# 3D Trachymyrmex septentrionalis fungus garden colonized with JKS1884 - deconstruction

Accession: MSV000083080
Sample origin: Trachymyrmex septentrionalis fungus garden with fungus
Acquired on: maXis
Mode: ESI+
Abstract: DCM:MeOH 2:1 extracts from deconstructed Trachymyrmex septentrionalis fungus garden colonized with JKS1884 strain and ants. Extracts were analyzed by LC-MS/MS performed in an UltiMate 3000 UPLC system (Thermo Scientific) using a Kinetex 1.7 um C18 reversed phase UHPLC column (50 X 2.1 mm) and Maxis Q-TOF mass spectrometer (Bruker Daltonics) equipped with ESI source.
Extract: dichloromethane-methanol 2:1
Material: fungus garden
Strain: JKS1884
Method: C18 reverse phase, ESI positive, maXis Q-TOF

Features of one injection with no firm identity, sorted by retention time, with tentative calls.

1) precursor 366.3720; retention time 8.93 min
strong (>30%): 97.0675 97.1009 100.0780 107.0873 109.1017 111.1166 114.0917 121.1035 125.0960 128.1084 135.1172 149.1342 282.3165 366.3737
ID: Ion formula C24H48NO+; adduct and structure open.

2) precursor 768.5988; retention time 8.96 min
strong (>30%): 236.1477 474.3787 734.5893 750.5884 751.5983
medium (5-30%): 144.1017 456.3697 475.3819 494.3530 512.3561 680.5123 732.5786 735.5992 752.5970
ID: Precursor loses H2O to 750.5884, 2 H2O to 732.5786.

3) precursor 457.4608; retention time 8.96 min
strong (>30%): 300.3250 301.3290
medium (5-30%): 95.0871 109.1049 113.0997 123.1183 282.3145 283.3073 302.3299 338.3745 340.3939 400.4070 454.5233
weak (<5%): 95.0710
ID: Ion formula C29H61O3+; adduct and structure open. A better scan would help confirm this. Some main peaks are unassigned, so the spectrum may be mixed.

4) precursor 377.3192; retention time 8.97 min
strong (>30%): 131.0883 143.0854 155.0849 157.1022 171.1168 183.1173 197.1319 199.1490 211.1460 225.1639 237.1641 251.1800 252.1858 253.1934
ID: Ion formula probably C28H41+. Estimated probability 0.73.
Assigned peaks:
- 143.0854 = C11H11+
- 155.0849 = C12H11+
- 157.1022 = C12H13+
- 171.1168 = C13H15+
- 183.1173 = C14H15+
- 197.1319 = C15H17+
- 199.1490 = C15H19+
- 225.1639 = C17H21+
- 237.1641 = C18H21+
- 251.1800 = C19H23+
Ranked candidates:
- CC(C)C(C)C=CC(C)C1CC=C2C3=C(CCC21C)C1(C)CCC(O)CC1=CC3 as [M+H-H2O]+, p=0.08
- CC(C)C(C)C=CC(C)C1CCC2C3=CC=C4C=CCCC4(C)C3=CCC21C as [M+H]+, p=0.07
- not listed, p=0.85

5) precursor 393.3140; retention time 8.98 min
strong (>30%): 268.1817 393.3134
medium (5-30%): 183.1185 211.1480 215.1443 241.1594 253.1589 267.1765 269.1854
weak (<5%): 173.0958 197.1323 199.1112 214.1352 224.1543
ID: Ion formula probably C28H41O+. A better scan would help confirm this. Estimated probability 0.74.
Assigned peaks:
- 197.1323 = C15H17+
- 199.1112 = C14H15O+
- 211.1480 = C16H19+
- 215.1443 = C15H19O+
- 241.1594 = C17H21O+
- 253.1589 = C18H21O+
- 268.1817 = C19H24O+•
- 393.3134 = C28H41O+ (precursor)
Ranked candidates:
- 1alpha,25-dihydroxyvitamin D2, C=C1C(=CC=C2CCCC3(C)C2CCC3C(C)C=CC(C)C(C)(C)O)CC(O)CC1O as [M+H-2H2O]+, p=0.14
- ergosta-7,9(11),22-trien-3beta,5beta,6beta-triol, CC(C)C(C)C=CC(C)C1CCC2C3=CC(O)C4(O)CC(O)CCC4(C)C3=CCC21C as [M+H-2H2O]+, p=0.04
- C=C(C=CC(C)C1CCC2C3=CC=C4CCCCC4(C)C3CCC21C)C(C)C=O as [M+H]+, p=0.03
- not listed, p=0.79

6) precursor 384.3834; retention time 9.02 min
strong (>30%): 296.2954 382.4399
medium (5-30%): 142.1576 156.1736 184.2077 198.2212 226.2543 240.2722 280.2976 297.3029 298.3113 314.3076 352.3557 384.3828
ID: Ion formula C24H50NO2+; adduct and structure open. A better scan would help confirm this.

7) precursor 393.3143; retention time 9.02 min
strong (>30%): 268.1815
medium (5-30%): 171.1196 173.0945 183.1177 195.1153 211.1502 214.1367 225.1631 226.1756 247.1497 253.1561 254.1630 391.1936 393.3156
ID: Ion formula probably C28H41O+. Estimated probability 0.69.
Assigned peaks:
- 183.1177 = C14H15+
- 225.1631 = C17H21+
- 268.1815 = C19H24O+•
- 393.3156 = C28H41O+ (precursor)
Ranked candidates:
- Ergosta-4,6,8(14),22-tetraen-3-one, CC(C)C(C)C=CC(C)C1CCC2=C3C=CC4=CC(=O)CCC4(C)C3CCC21C as [M+H]+, p=0.32
- 1alpha,25-dihydroxyvitamin D2, C=C1C(=CC=C2CCCC3(C)C2CCC3C(C)C=CC(C)C(C)(C)O)CC(O)CC1O as [M+H-2H2O]+, p=0.05
- ergosta-4,6,8,22-tetraen-3-one, CC(C)C(C)C=CC(C)C1CCC2C3=C(CCC21C)C1(C)CCC(=O)C=C1C=C3 as [M+H]+, p=0.04
- not listed, p=0.59

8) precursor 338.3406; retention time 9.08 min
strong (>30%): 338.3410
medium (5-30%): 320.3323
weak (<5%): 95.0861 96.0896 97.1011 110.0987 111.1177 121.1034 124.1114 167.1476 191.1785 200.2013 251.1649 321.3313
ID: Likely formula C22H43NO ([M+H]+, ion C22H44NO+). Estimated probability 0.87.
Assigned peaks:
- 95.0861 = C7H11+
- 97.1011 = C7H13+
- 111.1177 = C8H15+
- 124.1114 = C8H14N+
- 200.2013 = C12H26NO+
- 320.3323 = C22H42N+ (H2O lost)
- 338.3410 = C22H44NO+ (precursor)

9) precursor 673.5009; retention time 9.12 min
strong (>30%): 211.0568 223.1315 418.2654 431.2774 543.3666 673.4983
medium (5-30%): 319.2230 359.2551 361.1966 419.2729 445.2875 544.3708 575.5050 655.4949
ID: Precursor loses H2O to 655.4949.

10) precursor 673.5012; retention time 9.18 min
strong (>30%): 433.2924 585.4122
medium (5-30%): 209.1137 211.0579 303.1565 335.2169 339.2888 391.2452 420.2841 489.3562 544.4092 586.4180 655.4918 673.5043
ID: Precursor loses H2O to 655.4918.

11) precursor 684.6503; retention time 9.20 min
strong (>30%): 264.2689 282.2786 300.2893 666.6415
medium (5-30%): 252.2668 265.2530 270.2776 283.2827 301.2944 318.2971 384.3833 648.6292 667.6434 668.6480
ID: A weak lead: Cer 42:0;O4, C42H85NO5, [M+H]+. Estimated probability 0.53.
Assigned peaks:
- 264.2689 = C18H34N+
- 265.2530 = C18H33O+
- 282.2786 = C18H36NO+
- 300.2893 = C18H38NO2+
- 384.3833 = C24H50NO2+
- 648.6292 = C42H82NO3+ (2 H2O lost)
- 666.6415 = C42H84NO4+ (H2O lost)

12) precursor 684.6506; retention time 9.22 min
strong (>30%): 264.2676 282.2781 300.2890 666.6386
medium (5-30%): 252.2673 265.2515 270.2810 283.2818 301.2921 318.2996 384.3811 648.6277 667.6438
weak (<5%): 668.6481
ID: A weak lead: Cer 42:0;O4, C42H85NO5, [M+H]+. Estimated probability 0.53.
Assigned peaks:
- 264.2676 = C18H34N+
- 265.2515 = C18H33O+
- 270.2810 = C17H36NO+
- 282.2781 = C18H36NO+
- 300.2890 = C18H38NO2+
- 318.2996 = C18H40NO3+
- 648.6277 = C42H82NO3+ (2 H2O lost)
- 666.6386 = C42H84NO4+ (H2O lost)

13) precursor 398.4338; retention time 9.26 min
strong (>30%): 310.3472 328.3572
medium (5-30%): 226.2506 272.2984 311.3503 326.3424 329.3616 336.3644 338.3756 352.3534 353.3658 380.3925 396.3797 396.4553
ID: Ion formula probably C26H56NO+. Estimated probability 0.60.
Assigned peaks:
- 310.3472 = C21H44N+ (C5H12O lost)
- 326.3424 = C21H44NO+ (C5H12 lost)
- 328.3572 = C21H46NO+ (C5H10 lost)
- 336.3644 = C23H46N+ (C3H10O lost)

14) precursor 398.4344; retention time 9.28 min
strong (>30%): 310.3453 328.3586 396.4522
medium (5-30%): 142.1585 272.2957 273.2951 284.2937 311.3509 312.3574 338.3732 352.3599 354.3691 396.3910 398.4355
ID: Ion formula probably C26H56NO+.

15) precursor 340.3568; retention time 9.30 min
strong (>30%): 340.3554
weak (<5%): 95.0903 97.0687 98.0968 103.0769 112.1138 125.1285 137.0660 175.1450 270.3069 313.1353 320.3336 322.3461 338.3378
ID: Precursor loses H2O to 322.3461. Fragments with one fitting formula: 98.0968 C6H12N+.

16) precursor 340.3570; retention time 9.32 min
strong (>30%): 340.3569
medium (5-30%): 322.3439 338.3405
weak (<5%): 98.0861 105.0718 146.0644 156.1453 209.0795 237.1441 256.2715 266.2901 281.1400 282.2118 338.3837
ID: Ion formula probably C22H46NO+.

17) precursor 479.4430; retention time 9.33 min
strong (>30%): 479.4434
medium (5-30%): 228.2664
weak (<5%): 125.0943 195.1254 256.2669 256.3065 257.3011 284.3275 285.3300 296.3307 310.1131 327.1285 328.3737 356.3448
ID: Ion formula C29H60NaO3+; adduct and structure open. Another ion of the same compound would help confirm this.

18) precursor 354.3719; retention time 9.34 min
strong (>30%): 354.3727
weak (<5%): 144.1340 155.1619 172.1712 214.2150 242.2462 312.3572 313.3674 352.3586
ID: Ion formula C23H48NO+; adduct and structure open. A better scan would help confirm this.

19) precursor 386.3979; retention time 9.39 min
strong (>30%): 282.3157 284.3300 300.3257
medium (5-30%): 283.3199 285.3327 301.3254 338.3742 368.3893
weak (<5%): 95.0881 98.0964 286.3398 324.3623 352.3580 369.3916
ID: Likely formula C24H51NO2 ([M+H]+, ion C24H52NO2+). Estimated probability 0.72.
Assigned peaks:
- 282.3157 = C19H40N+
- 284.3300 = C19H42N+
- 300.3257 = C19H42NO+ (C5H10O lost)
- 368.3893 = C24H50NO+ (H2O lost)

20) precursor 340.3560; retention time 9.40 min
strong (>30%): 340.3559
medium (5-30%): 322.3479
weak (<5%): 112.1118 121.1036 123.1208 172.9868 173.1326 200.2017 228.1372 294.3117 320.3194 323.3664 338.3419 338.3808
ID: Ion formula probably C22H46NO+.

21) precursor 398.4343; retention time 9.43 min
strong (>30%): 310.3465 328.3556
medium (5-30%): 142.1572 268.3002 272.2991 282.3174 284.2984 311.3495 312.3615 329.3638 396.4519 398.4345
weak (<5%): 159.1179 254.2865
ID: Ion formula probably C26H56NO+. A better scan would help confirm this. Estimated probability 0.84.
Assigned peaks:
- 268.3002 = C18H38N+
- 282.3174 = C19H40N+
- 310.3465 = C21H44N+ (C5H12O lost)
- 312.3615 = C21H46N+ (C5H10O lost)
- 398.4345 = C26H56NO+ (precursor)

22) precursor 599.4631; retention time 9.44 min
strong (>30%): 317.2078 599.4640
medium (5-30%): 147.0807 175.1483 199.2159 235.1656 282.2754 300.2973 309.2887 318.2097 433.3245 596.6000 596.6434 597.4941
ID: Ion formula probably C38H63O5+. A better scan would help confirm this.

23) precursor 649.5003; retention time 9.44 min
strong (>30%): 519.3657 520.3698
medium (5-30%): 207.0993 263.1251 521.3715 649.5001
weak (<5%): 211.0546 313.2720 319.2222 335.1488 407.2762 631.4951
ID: Ion formula probably C37H70NaO7+. A better scan would help confirm this. Estimated probability 0.76.
Assigned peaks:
- 207.0993 = C10H16NaO3+
- 263.1251 = C13H20NaO4+
- 519.3657 = C29H52NaO6+
- 631.4951 = C37H68NaO6+ (H2O lost)
- 649.5001 = C37H70NaO7+ (precursor)

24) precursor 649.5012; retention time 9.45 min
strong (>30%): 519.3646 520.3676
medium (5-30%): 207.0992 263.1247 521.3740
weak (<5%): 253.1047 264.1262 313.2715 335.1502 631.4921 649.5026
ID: Ion formula probably C37H70NaO7+. A better scan would help confirm this. Estimated probability 0.76.
Assigned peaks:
- 207.0992 = C10H16NaO3+
- 263.1247 = C13H20NaO4+
- 519.3646 = C29H52NaO6+
- 649.5026 = C37H70NaO7+ (precursor)

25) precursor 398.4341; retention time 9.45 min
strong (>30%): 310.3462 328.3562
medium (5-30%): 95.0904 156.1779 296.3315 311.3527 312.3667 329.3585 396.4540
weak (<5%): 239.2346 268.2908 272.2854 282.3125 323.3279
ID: Ion formula probably C26H56NO+. A better scan would help confirm this. Estimated probability 0.83.
Assigned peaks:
- 296.3315 = C20H42N+
- 310.3462 = C21H44N+ (C5H12O lost)
- 328.3562 = C21H46NO+ (C5H10 lost)

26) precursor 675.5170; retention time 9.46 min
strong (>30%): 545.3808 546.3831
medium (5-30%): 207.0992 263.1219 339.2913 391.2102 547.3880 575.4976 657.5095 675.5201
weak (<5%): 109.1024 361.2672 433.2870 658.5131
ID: Ion formula probably C39H72NaO7+. Estimated probability 0.51.
Assigned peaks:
- 207.0992 = C10H16NaO3+
- 339.2913 = C21H39O3+
- 391.2102 = C20H32NaO6+
- 545.3808 = C31H54NaO6+
- 657.5095 = C39H70NaO6+ (H2O lost)
- 675.5201 = C39H72NaO7+ (precursor)

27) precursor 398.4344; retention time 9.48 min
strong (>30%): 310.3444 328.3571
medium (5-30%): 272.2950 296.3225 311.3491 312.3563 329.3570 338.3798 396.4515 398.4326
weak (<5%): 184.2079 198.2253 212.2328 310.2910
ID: Ion formula probably C26H56NO+. A better scan would help confirm this.

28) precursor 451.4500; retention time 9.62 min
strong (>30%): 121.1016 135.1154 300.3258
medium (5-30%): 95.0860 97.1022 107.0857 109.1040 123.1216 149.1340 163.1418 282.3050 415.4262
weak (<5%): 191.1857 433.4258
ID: Ion formula probably C30H59O2+. A better scan would help confirm this. Some main peaks are unassigned, so the spectrum may be mixed.

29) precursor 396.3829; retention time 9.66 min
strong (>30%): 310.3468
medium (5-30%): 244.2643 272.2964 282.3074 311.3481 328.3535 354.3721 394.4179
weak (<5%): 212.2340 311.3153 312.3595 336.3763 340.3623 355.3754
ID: Ion formula probably C25H50NO2+. A better scan would help confirm this. Estimated probability 0.82.
Assigned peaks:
- 244.2643 = C15H34NO+
- 272.2964 = C17H38NO+
- 310.3468 = C21H44N+ (C4H6O2 lost)
- 354.3721 = C23H48NO+ (C2H2O lost)
